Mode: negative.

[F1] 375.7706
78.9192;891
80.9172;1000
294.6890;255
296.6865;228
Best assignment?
Likely inorganic or metal-containing ion. The spectrum may be mixed. RT = 466 s CE 53.

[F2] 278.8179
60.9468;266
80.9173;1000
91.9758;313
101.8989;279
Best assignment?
Likely inorganic or metal-containing ion. RT = 466 s CE 53.

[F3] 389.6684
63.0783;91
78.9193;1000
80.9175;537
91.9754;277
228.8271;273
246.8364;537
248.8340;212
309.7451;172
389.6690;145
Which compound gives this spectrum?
Likely inorganic or metal-containing ion. RT = 467 s CE 53.

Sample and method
Species: Rattus norvegicus
Instrument: Thermo Q Exactive Orbitrap
Sample: treatment: fluoxetine; dose: 15 mg/kg/day; health: chronic social isolation (depression model); material: serum; time: 3 weeks treatment; group: Chronic social isolation
Project: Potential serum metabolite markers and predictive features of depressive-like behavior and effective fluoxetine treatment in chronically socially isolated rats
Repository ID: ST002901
